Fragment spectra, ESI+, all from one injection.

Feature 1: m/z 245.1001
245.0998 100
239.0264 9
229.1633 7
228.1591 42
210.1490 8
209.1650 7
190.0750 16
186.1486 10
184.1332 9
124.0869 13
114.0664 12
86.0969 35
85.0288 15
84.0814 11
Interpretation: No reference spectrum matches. Formula: undetermined. Fragments with one fitting formula: 124.0869 C6H10N3+, 86.0969 C5H12N+, 84.0814 C5H10N+. Often a marker: 86.0969 (leucine or isoleucine immonium), 84.0814 (lysine or pipecolate immonium); isomers are possible. Elutes at 1.3 min.

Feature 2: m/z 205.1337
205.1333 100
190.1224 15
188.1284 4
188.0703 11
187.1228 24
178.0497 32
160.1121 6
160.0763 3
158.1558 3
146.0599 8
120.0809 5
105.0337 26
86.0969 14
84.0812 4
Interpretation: Best ion formula, uncertain: C12H17N2O+. This scan alone may not settle the call. Estimated probability 0.78. Elutes at 1.3 min.

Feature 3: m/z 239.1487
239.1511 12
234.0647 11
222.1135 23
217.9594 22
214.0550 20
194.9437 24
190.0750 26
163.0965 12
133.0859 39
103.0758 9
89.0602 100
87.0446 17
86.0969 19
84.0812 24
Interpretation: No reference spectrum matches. Formula: undetermined. Fragments with one fitting formula: 103.0758 C5H11O2+, 89.0602 C4H9O2+, 86.0969 C5H12N+, 84.0812 C5H10N+. Often a marker: 89.0602 (polyethylene glycol unit), 86.0969 (leucine or isoleucine immonium), 84.0812 (lysine or pipecolate immonium); isomers are possible. Elutes at 1.4 min.

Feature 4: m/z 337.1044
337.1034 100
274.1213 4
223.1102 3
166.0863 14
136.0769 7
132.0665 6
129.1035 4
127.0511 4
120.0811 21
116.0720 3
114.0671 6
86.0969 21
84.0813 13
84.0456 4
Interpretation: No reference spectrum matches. Formula: undetermined. Fragments with one fitting formula: 132.0665 C5H10NO3+, 120.0811 C8H10N+, 86.0969 C5H12N+, 84.0813 C5H10N+. Often a marker: 120.0811 (phenylalanine immonium), 86.0969 (leucine or isoleucine immonium), 84.0813 (lysine or pipecolate immonium); isomers are possible. Elutes at 1.4 min.

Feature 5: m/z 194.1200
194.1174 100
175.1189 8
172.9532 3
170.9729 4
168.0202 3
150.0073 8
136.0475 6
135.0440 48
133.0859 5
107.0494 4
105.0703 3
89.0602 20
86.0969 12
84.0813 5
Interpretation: Likely formula C11H15NO2 ([M+H]+, ion C11H16NO2+). Estimated probability 0.85. Elutes at 1.5 min.

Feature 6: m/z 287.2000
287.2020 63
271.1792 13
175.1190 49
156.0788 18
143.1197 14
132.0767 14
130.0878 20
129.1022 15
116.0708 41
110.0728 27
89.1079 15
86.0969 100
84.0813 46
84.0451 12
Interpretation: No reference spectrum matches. Formula: undetermined. Fragments with one fitting formula: 89.1079 C4H13N2+, 86.0969 C5H12N+, 84.0813 C5H10N+, 84.0451 C4H6NO+. Often a marker: 86.0969 (leucine or isoleucine immonium), 84.0813 (lysine or pipecolate immonium); isomers are possible. Elutes at 1.5 min.

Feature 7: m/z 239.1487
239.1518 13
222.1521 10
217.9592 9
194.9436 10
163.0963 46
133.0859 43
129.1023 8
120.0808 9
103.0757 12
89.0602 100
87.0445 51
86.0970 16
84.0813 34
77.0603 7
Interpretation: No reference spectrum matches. Formula: undetermined. Fragments with one fitting formula: 120.0808 C8H10N+, 103.0757 C5H11O2+, 89.0602 C4H9O2+, 86.0970 C5H12N+, 84.0813 C5H10N+, 77.0603 C3H9O2+. Often a marker: 89.0602 (polyethylene glycol unit), 86.0970 (leucine or isoleucine immonium), 84.0813 (lysine or pipecolate immonium); isomers are possible. Elutes at 1.6 min.

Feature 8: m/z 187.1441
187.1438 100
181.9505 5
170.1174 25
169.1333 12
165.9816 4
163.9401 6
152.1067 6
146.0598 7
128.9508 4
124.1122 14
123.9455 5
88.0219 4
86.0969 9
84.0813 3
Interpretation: Best ion formula, uncertain: C9H19N2O2+. Estimated probability 0.81. Elutes at 1.3 min.

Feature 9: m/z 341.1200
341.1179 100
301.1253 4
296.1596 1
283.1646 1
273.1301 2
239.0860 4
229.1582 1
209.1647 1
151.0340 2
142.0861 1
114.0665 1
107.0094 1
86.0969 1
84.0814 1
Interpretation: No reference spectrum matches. Formula: undetermined. Fragments with one fitting formula: 86.0969 C5H12N+, 84.0814 C5H10N+. Often a marker: 86.0969 (leucine or isoleucine immonium), 84.0814 (lysine or pipecolate immonium); isomers are possible. Elutes at 1.6 min.

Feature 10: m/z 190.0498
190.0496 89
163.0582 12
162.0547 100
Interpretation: [M+H]+ of C10H7NO3; best candidate, uncertain: Kynurenic acid, O=C(O)c1cc(=O)c2ccccc2[nH]1. Estimated probability 0.50. Elutes at 1.5 min.
Structure candidates for C10H7NO3 [M+H]+, most likely first: Kynurenic acid, O=C(O)c1cc(=O)c2ccccc2[nH]1 50%; 8-hydroxy-2-quinolinecarboxylic acid, O=C(O)c1ccc2cccc(O)c2n1 7%; other 43%

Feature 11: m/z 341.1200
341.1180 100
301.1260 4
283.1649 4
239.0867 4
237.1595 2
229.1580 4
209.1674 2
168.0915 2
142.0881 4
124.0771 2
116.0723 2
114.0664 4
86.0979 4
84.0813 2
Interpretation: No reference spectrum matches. Formula: undetermined. Fragments with one fitting formula: 84.0813 C5H10N+. Often a marker: 84.0813 (lysine or pipecolate immonium); isomers are possible. Elutes at 1.5 min.

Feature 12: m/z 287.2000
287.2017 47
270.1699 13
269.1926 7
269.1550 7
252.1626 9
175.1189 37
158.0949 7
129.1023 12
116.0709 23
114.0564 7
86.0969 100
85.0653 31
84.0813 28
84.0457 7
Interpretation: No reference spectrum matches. Formula: undetermined. Fragments with one fitting formula: 86.0969 C5H12N+, 85.0653 C5H9O+, 84.0813 C5H10N+. Often a marker: 86.0969 (leucine or isoleucine immonium), 84.0813 (lysine or pipecolate immonium); isomers are possible. Elutes at 1.4 min.

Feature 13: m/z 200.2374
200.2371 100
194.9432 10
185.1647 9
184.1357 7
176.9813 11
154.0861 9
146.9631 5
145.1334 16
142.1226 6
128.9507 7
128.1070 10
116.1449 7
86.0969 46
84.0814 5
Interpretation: Likely inorganic or metal-containing ion. This scan alone may not settle the call. Estimated probability 0.78. Elutes at 1.3 min.

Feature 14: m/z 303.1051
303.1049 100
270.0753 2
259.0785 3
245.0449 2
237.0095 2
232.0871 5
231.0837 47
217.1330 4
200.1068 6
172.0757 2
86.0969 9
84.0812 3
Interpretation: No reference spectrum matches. Formula: undetermined. Fragments with one fitting formula: 86.0969 C5H12N+, 84.0812 C5H10N+. Often a marker: 86.0969 (leucine or isoleucine immonium); isomers are possible. Elutes at 1.6 min.

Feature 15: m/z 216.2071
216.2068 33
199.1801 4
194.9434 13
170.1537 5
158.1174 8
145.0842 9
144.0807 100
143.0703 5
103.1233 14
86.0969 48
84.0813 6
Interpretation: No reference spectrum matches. Formula: undetermined. Fragments with one fitting formula: 103.1233 C5H15N2+, 86.0969 C5H12N+, 84.0813 C5H10N+. Often a marker: 86.0969 (leucine or isoleucine immonium); isomers are possible. Elutes at 1.6 min.

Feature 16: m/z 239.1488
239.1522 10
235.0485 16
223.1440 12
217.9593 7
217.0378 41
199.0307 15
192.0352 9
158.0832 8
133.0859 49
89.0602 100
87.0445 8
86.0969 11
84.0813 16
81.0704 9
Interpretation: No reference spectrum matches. Formula: undetermined. Fragments with one fitting formula: 89.0602 C4H9O2+, 86.0969 C5H12N+, 84.0813 C5H10N+, 81.0704 C6H9+. Often a marker: 89.0602 (polyethylene glycol unit), 84.0813 (lysine or pipecolate immonium); isomers are possible. Elutes at 1.7 min.

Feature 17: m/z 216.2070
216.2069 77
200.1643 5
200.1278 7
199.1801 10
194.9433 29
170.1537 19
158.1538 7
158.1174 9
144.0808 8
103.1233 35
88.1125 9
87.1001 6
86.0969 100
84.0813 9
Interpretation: Best ion formula, uncertain: C11H26N3O+. Estimated probability 0.53. Elutes at 1.5 min.

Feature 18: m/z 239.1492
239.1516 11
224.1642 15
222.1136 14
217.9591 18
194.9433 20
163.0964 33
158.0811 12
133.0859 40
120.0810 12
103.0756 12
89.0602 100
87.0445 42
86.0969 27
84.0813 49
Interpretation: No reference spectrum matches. Formula: undetermined. Fragments with one fitting formula: 120.0810 C8H10N+, 103.0756 C5H11O2+, 89.0602 C4H9O2+, 86.0969 C5H12N+, 84.0813 C5H10N+. Often a marker: 89.0602 (polyethylene glycol unit), 86.0969 (leucine or isoleucine immonium), 84.0813 (lysine or pipecolate immonium); isomers are possible. Elutes at 1.5 min.

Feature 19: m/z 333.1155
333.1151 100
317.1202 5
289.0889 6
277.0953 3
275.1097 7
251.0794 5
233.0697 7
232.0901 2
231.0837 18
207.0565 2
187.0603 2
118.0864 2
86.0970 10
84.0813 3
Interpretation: Likely metal adduct ion. Estimated probability 0.55. Elutes at 1.4 min.

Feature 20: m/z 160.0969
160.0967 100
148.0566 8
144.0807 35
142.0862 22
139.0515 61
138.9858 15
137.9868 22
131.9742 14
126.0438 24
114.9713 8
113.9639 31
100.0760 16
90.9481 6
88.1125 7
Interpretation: Best ion formula, uncertain: C7H14NO3+. Much of the strong signal is not assigned to this ion. Elutes at 1.3 min.

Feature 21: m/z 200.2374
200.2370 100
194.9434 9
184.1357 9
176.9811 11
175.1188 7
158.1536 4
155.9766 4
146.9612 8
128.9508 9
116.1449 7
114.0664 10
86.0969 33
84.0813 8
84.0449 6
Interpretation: Likely inorganic or metal-containing ion. This scan alone may not settle the call. Estimated probability 0.78. Elutes at 1.5 min.

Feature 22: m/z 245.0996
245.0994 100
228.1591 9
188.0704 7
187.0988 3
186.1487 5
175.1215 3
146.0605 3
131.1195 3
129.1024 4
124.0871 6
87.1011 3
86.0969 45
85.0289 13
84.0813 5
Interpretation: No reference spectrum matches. Formula: undetermined. Fragments with one fitting formula: 86.0969 C5H12N+, 84.0813 C5H10N+. Often a marker: 86.0969 (leucine or isoleucine immonium); isomers are possible. Elutes at 1.4 min.

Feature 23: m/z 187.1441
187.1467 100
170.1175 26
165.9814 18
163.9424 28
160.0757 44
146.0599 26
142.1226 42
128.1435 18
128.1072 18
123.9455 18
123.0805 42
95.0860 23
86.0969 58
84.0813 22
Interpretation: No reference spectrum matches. Formula: undetermined. Precursor loses NH3 to 170.1175, CH3NO to 142.1226. Fragments with one fitting formula: 128.1435 C8H18N+, 95.0860 C7H11+, 86.0969 C5H12N+, 84.0813 C5H10N+. Often a marker: 86.0969 (leucine or isoleucine immonium), 84.0813 (lysine or pipecolate immonium); isomers are possible. Elutes at 1.5 min.

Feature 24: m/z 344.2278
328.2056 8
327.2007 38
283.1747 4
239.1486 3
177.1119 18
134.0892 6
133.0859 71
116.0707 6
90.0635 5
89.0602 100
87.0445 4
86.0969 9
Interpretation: Likely heptaethylene glycol, OCCOCCOCCOCCOCCOCCOCCO (C14H30O8, [M+NH4]+). Estimated probability 0.82. Elutes at 1.7 min.
Structure candidates for C14H30O8 [M+NH4]+, most likely first: heptaethylene glycol, OCCOCCOCCOCCOCCOCCOCCO 82%; other 18%

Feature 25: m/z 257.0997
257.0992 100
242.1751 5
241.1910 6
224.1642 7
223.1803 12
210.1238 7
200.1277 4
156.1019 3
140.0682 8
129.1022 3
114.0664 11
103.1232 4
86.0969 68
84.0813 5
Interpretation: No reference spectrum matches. Formula: undetermined. Fragments with one fitting formula: 103.1232 C5H15N2+, 86.0969 C5H12N+, 84.0813 C5H10N+. Often a marker: 86.0969 (leucine or isoleucine immonium); isomers are possible. Elutes at 1.5 min.

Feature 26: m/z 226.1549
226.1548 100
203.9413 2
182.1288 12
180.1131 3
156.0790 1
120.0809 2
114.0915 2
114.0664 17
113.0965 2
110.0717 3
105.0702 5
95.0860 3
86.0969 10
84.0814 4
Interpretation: Best ion formula, uncertain: C11H20N3O2+. Estimated probability 0.70. Elutes at 1.5 min.

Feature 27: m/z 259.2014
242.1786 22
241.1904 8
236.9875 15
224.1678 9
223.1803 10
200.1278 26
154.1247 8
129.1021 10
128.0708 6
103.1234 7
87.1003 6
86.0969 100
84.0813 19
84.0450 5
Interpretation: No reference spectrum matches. Candidate ion formulas, none certain: C13H27N2O3+ (58% of fragment height). Top candidate: [M+H]+ of C13H26N2O3. Precursor loses 2 H2O to 223.1803, C3H9N to 200.1278. Fragments with one fitting formula: 103.1234 C5H15N2+, 86.0969 C5H12N+, 84.0813 C5H10N+, 84.0450 C4H6NO+. Often a marker: 86.0969 (leucine or isoleucine immonium), 84.0813 (lysine or pipecolate immonium); isomers are possible. Elutes at 1.4 min.

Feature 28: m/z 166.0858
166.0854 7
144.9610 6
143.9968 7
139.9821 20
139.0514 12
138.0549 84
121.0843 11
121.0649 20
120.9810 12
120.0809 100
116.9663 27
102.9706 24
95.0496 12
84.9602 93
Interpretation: [M+H]+ of C9H11NO2; best candidate, uncertain: Phenylalanine, NC(Cc1ccccc1)C(=O)O. Estimated probability 0.69. Elutes at 1.3 min.
Structure candidates for C9H11NO2 [M+H]+, most likely first: Phenylalanine, NC(Cc1ccccc1)C(=O)O 69%; 2-amino-2-cyclohepta-2,4,6-trien-1-ylacetic acid, NC(C(=O)O)C1C=CC=CC=C1 4%; other 27%

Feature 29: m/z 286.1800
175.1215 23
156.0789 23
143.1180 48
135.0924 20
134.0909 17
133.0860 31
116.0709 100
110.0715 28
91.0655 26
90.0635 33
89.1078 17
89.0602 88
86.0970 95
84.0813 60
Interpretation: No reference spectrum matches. Formula: undetermined. Fragments with one fitting formula: 116.0709 C5H10NO2+, 89.1078 C4H13N2+, 89.0602 C4H9O2+, 86.0970 C5H12N+, 84.0813 C5H10N+. Often a marker: 89.0602 (polyethylene glycol unit), 86.0970 (leucine or isoleucine immonium), 84.0813 (lysine or pipecolate immonium); isomers are possible. Elutes at 1.5 min.

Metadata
Sample origin: Homo sapiens
MS platform: Q Exactive
Preparation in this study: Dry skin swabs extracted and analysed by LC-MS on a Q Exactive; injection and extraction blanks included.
This injection: material: skin swab, left hip (dry swab); clinical group: post rupture; time: 16 days since placement
Project: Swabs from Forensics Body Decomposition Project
Keywords: Corpse, Swab, Decomposition
